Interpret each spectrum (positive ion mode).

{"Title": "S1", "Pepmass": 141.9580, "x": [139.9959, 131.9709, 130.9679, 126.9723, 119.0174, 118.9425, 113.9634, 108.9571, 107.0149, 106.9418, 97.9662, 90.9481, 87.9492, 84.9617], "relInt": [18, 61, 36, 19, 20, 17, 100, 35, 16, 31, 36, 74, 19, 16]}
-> Likely inorganic or metal-containing ion. RT 10.7 min.

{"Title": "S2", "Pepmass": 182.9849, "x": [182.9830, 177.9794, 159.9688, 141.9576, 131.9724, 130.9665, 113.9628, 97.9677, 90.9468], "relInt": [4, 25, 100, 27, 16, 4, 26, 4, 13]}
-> Likely inorganic or metal-containing ion. RT 10.8 min.

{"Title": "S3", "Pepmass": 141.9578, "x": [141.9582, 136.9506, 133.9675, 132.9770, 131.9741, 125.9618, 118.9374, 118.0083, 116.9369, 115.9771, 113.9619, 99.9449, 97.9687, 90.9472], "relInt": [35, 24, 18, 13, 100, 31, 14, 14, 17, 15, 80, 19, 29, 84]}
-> Likely inorganic or metal-containing ion. RT 10.7 min.

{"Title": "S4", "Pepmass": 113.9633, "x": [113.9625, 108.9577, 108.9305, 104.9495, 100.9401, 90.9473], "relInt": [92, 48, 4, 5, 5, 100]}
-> Likely inorganic or metal-containing ion. RT 10.7 min.

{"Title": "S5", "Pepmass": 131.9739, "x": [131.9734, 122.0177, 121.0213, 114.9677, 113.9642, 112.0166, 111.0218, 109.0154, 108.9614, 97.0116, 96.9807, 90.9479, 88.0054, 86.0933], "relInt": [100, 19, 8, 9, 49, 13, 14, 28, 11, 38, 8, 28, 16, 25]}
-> Likely inorganic or metal-containing ion. This scan alone may not settle the call. RT 10.7 min.

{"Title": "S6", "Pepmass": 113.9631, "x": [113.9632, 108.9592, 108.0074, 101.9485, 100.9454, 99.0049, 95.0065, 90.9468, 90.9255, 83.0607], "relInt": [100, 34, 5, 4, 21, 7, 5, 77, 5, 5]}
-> Likely inorganic or metal-containing ion. RT 10.7 min.

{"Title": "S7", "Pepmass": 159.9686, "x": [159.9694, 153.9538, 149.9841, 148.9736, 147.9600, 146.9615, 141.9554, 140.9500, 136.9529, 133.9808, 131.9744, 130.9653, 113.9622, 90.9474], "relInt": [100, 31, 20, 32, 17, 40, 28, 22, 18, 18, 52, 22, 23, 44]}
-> Likely inorganic or metal-containing ion. This scan alone may not settle the call. RT 10.7 min.

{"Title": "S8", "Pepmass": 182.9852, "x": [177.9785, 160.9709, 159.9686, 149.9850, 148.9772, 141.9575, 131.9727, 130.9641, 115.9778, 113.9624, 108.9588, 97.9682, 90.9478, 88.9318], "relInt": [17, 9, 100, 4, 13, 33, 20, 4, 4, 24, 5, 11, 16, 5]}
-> Likely inorganic or metal-containing ion. RT 10.7 min.

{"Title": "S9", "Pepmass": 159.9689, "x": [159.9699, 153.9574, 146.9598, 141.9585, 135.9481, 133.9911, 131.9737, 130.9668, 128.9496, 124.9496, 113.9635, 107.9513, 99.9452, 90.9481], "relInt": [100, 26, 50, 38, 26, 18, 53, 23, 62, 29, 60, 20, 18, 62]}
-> Likely inorganic or metal-containing ion. This scan alone may not settle the call. RT 10.7 min.

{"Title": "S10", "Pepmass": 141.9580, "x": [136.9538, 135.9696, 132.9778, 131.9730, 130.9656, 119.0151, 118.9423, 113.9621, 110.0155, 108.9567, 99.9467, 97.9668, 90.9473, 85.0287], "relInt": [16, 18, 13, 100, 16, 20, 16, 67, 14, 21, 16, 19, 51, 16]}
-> Likely inorganic or metal-containing ion. This scan alone may not settle the call. RT 10.7 min.

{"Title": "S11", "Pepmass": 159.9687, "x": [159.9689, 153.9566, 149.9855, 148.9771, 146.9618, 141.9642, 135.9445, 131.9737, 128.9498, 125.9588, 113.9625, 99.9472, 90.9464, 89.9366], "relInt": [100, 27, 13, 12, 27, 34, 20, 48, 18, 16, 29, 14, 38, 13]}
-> Likely inorganic or metal-containing ion. This scan alone may not settle the call. RT 10.7 min.

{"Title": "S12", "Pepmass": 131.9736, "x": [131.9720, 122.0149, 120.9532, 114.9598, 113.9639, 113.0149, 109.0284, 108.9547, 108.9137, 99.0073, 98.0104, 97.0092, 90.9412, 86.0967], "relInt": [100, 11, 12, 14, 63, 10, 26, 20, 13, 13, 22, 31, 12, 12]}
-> Likely inorganic or metal-containing ion. This scan alone may not settle the call. RT 10.6 min.

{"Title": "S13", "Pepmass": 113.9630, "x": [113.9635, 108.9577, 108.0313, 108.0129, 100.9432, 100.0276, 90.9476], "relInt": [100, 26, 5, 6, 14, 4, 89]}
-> Likely iron adduct ion: FeC2H4NO+. This scan alone may not settle the call. RT 10.7 min.

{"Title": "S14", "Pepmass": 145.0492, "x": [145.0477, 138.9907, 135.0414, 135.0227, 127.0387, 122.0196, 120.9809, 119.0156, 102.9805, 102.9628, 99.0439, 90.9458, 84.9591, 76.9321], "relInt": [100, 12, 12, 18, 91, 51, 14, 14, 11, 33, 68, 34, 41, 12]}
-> Composition C6H9O4+; not identified further. Much of the strong signal is not assigned to this ion. RT 10.9 min.

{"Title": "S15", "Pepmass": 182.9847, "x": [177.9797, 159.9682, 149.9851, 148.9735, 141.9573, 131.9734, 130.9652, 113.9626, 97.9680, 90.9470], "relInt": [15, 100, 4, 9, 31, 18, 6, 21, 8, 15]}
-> Likely inorganic or metal-containing ion. RT 10.8 min.

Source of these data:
Acquired on: maXis 4G
Study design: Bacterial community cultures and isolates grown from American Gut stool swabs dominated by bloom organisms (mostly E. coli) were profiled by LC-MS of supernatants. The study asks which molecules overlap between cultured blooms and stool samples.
Sample metadata: run type: blank
Project: AMG Bloom Attack
Keywords: bacteria, cultures, bloom
